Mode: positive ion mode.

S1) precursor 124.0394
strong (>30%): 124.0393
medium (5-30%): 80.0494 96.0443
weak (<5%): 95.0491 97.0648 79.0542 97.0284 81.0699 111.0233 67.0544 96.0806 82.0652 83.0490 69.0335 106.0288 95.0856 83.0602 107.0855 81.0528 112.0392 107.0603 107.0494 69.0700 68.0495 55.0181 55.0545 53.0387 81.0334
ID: Ion formula C6H6NO2+; adduct and structure open. This scan alone may not settle the call. Eluted at 0.4 min.

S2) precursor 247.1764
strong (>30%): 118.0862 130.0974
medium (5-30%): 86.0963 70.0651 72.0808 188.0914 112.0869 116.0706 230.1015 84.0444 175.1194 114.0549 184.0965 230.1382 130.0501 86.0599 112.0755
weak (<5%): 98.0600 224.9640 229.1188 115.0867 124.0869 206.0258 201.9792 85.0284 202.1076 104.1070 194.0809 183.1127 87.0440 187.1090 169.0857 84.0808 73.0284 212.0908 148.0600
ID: By mass alone: 130.0974 C5H12N3O+, 130.0501 C5H8NO3+, 118.0862 C5H12NO2+, 116.0706 C5H10NO2+, 114.0549 C5H8NO2+, 112.0869 C5H10N3+, 112.0755 C6H10NO+, 86.0963 C5H12N+, 86.0599 C4H8NO+, 84.0444 C4H6NO+, 72.0808 C4H10N+, 70.0651 C4H8N+. Commonly read as 86.0963 (leucine or isoleucine immonium), 70.0651 (proline immonium), though other structures fit. Formula candidates: C10H23N4O3+ 0.27. Eluted at 0.4 min.

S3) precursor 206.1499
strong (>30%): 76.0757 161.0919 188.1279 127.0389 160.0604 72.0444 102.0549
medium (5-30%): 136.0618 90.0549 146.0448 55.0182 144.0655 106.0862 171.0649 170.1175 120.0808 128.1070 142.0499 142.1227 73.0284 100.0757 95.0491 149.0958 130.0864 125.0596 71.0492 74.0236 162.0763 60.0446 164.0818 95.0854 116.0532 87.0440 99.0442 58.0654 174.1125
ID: Best ion formula, uncertain: C8H20N3O3+. This scan alone may not settle the call. Eluted at 0.4 min.
Peak formulas, by exact mass: 55.0182 C3H3O+ | 58.0654 C3H8N+ | 60.0446 C2H6NO+ | 71.0492 C4H7O+ | 72.0444 C3H6NO+ | 73.0284 C3H5O2+ | 74.0236 C2H4NO2+ | 76.0757 C3H10NO+ | 87.0440 C4H7O2+ | 90.0549 C3H8NO2+ | 95.0491 C6H7O+ | 95.0854 C7H11+ | 99.0442 C5H7O2+ | 100.0757 C5H10NO+ | 102.0549 C4H8NO2+ | 106.0862 C4H12NO2+ | 128.1070 C7H14NO+ loss of CH6N2O2 | 130.0864 C6H12NO2+ loss of C2H8N2O | 161.0919 C6H13N2O3+ loss of C2H7N

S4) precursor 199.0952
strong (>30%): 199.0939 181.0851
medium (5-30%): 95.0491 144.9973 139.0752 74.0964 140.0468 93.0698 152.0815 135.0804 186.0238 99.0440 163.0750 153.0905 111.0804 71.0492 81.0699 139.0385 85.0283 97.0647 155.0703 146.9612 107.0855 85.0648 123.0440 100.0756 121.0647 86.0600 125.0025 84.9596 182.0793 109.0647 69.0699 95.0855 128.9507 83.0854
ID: Best ion formula, uncertain: C9H12N4Na+. Another ion of the same compound would help confirm this. Eluted at 0.4 min.

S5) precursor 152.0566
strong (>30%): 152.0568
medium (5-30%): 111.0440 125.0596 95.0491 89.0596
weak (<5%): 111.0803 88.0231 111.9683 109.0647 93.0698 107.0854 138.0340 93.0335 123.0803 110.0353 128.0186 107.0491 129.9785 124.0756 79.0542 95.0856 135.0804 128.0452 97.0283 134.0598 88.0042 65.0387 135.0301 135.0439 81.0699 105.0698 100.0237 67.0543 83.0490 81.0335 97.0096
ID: Best ion formula, uncertain: C5H6N5O+. Eluted at 0.4 min.

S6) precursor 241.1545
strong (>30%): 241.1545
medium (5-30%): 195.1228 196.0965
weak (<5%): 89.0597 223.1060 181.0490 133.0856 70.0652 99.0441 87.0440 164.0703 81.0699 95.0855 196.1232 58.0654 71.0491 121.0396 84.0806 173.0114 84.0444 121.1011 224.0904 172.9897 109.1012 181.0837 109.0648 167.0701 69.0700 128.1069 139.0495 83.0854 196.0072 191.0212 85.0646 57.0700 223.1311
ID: Ion C12H21N2O3+, likely [M+NH4]+ of C12H17NO3; structure open. Eluted at 0.4 min.
Peak formulas, by exact mass: 57.0700 C4H9+ | 58.0654 C3H8N+ | 69.0700 C5H9+ | 70.0652 C4H8N+ | 71.0491 C4H7O+ | 81.0699 C6H9+ | 83.0854 C6H11+ | 84.0444 C4H6NO+ | 84.0806 C5H10N+ | 85.0646 C5H9O+ | 87.0440 C4H7O2+ | 95.0855 C7H11+ | 99.0441 C5H7O2+ | 109.0648 C7H9O+ | 109.1012 C8H13+ | 121.0396 C6H5N2O+ | 121.1011 C9H13+ | 128.1069 C7H14NO+ | 139.0495 C6H7N2O2+ | 164.0703 C9H10NO2+ loss of C3H11NO | 167.0701 C9H11O3+ loss of C3H10N2 | 196.0965 C10H14NO3+ loss of C2H7N | 241.1545 precursor

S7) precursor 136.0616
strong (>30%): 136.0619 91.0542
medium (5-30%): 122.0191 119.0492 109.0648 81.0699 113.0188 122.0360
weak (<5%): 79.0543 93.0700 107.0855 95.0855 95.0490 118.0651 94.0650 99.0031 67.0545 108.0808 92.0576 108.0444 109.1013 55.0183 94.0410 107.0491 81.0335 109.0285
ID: Best ion formula, uncertain: C5H6N5+. Eluted at 0.4 min.

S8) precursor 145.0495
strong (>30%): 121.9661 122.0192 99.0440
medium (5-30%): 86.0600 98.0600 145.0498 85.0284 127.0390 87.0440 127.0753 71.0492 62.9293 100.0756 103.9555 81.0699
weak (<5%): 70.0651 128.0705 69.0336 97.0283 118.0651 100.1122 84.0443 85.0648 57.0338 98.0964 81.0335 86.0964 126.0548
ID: Ion formula C6H9O4+; adduct and structure open. Much of the strong signal is not assigned to this ion. Eluted at 0.4 min.

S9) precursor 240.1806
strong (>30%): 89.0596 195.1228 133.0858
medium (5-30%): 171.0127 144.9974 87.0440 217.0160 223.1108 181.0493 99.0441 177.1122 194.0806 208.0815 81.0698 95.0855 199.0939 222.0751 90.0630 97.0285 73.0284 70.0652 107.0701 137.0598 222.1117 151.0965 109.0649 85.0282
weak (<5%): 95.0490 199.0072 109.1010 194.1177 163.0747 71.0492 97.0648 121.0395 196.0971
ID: Ion C10H26NO5+, likely [M+NH4]+ of C10H22O5; structure open. Eluted at 0.4 min.
Possible structures for C10H22O5 [M+NH4]+ (probability): 0.20 3,6,9,12-Tetraoxatetradecan-1-ol, CCOCCOCCOCCOCCO | 0.80 not listed
Peak formulas, by exact mass: 71.0492 C4H7O+ | 73.0284 C3H5O2+ | 81.0698 C6H9+ | 85.0282 C4H5O2+ | 87.0440 C4H7O2+ | 89.0596 C4H9O2+ | 95.0490 C6H7O+ | 95.0855 C7H11+ | 97.0285 C5H5O2+ | 97.0648 C6H9O+ | 99.0441 C5H7O2+ | 107.0701 C4H11O3+ | 109.0649 C7H9O+ | 109.1010 C8H13+ | 151.0965 C6H15O4+ loss of C4H11NO | 177.1122 C8H17O4+ loss of C2H9NO | 195.1228 C8H19O5+ loss of C2H7N

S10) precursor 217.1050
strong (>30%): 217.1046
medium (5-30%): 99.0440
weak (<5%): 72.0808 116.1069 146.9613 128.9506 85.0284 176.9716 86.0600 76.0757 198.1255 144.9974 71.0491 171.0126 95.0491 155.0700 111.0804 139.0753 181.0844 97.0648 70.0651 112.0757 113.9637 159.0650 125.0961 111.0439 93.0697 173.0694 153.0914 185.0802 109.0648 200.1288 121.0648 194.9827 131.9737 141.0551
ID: Best ion formula, uncertain: C9H14N4NaO+. This scan alone may not settle the call. Eluted at 0.4 min.

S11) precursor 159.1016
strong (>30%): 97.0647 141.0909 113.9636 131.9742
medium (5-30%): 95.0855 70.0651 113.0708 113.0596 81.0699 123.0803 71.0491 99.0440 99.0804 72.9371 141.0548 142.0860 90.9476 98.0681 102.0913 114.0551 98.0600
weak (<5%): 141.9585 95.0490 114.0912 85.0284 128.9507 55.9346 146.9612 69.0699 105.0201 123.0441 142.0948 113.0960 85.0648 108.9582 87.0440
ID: Neutral losses: H2O to 141.0909, 2 H2O to 123.0803, C2H6O to 113.0596, CH2O2 + H2O to 95.0855. By mass alone: 141.0909 C8H13O2+, 114.0551 C5H8NO2+, 113.0708 C5H9N2O+, 113.0596 C6H9O2+, 102.0913 C5H12NO+, 99.0804 C6H11O+, 99.0440 C5H7O2+, 98.0600 C5H8NO+, 97.0647 C6H9O+, 95.0855 C7H11+, 81.0699 C6H9+, 71.0491 C4H7O+. Eluted at 0.4 min.

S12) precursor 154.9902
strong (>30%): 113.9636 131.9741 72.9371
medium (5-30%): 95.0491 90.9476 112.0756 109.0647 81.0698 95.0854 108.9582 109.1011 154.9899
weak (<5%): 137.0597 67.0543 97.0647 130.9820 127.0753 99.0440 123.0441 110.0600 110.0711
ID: Probably not a sample metabolite as such: iron adduct ion, FeC4H7N2O+. Eluted at 0.4 min.

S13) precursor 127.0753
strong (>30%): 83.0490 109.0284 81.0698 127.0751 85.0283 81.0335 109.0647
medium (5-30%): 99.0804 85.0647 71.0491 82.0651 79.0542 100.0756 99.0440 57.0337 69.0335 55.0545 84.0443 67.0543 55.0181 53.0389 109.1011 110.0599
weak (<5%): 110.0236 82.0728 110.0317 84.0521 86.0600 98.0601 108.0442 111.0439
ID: Ion C7H11O2+, likely [M+H]+ of C7H10O2; structure open. Eluted at 0.4 min.
Peak formulas, by exact mass: 53.0389 C4H5+ loss of C3H6O2 | 55.0181 C3H3O+ loss of C4H8O | 55.0545 C4H7+ loss of C3H4O2 | 57.0337 C3H5O+ loss of C4H6O | 67.0543 C5H7+ loss of C2H4O2 | 69.0335 C4H5O+ loss of C3H6O | 71.0491 C4H7O+ loss of C3H4O | 79.0542 C6H7+ loss of CH4O2 | 81.0335 C5H5O+ loss of C2H6O | 81.0698 C6H9+ loss of CH2O2 | 83.0490 C5H7O+ loss of C2H4O | 85.0283 C4H5O2+ loss of C3H6 | 85.0647 C5H9O+ loss of C2H2O | 99.0440 C5H7O2+ loss of C2H4 | 99.0804 C6H11O+ loss of CO | 109.0647 C7H9O+ loss of H2O | 127.0751 precursor

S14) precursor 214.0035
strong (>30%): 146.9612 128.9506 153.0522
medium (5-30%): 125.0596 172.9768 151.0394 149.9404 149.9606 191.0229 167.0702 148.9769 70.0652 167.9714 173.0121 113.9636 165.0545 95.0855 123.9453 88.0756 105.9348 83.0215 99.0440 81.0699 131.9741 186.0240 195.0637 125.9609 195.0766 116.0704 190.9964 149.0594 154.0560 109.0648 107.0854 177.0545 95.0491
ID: Reads as inorganic or metal-containing ion. Eluted at 0.5 min.

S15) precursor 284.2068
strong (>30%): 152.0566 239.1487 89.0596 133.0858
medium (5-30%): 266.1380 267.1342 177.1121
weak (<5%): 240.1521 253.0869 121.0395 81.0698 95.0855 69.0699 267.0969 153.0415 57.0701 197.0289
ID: Best ion formula, uncertain: C12H30NO6+. Eluted at 0.5 min.
Possible structures for C12H26O6 [M+NH4]+ (probability): 0.26 3,6,9,12,15-Pentaoxaheptadecan-1-ol, CCOCCOCCOCCOCCOCCO | 0.74 not listed
Peak formulas, by exact mass: 81.0698 C6H9+ | 89.0596 C4H9O2+ | 133.0858 C6H13O3+ | 239.1487 C10H23O6+ loss of C2H7N

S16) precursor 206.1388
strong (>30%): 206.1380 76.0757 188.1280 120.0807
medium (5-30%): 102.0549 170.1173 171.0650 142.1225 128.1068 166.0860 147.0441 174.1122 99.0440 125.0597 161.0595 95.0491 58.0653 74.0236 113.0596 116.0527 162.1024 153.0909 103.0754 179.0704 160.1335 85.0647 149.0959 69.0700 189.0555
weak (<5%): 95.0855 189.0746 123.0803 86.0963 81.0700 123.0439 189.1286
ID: [M+H]+ of C9H19NO4, probably Dexpanthenol, CC(C)(CO)C(O)C(=O)NCCCO. Likely class: Fatty Acyls. Eluted at 0.5 min.
Possible structures for C9H19NO4 [M+H]+ (probability): 0.80 Dexpanthenol, CC(C)(CO)C(O)C(=O)NCCCO | 0.20 not listed
Peak formulas, by exact mass: 58.0653 C3H8N+ | 69.0700 C5H9+ | 74.0236 C2H4NO2+ | 76.0757 C3H10NO+ | 81.0700 C6H9+ | 85.0647 C5H9O+ | 86.0963 C5H12N+ | 95.0491 C6H7O+ | 95.0855 C7H11+ | 99.0440 C5H7O2+ | 102.0549 C4H8NO2+ from *C(=O)NCCCO | 103.0754 C5H11O2+ from *C(O)C(C)(C)CO | 113.0596 C6H9O2+ loss of C3H11NO2 | 120.0807 C8H10N+ loss of CH10O4 | 123.0803 C8H11O+ loss of CH9NO3 | 125.0597 C7H9O2+ loss of C2H11NO2 | 128.1068 C7H14NO+ loss of C2H6O3 | 142.1225 C8H16NO+ loss of CH2O2 + H2O | 153.0909 C9H13O2+ loss of 2 H2O + NH3 | 160.1335 C8H18NO2+ loss of CH2O2 | 170.1173 C9H16NO2+ loss of 2 H2O | 174.1122 C8H16NO3+ loss of CH4O | 188.1280 C9H18NO3+ loss of H2O | 206.1380 precursor

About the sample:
Source given for the study: built environment
MS platform: Q Exactive
Preparation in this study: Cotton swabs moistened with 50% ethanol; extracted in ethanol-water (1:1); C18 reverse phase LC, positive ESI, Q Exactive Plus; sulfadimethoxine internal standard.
Sample metadata: method: C18 positive ESI Q Exactive Plus; surface location: MensRestroom_DoorHandle; extract: 50% ethanol; material: metal surface swab; setting: teaching building
Study: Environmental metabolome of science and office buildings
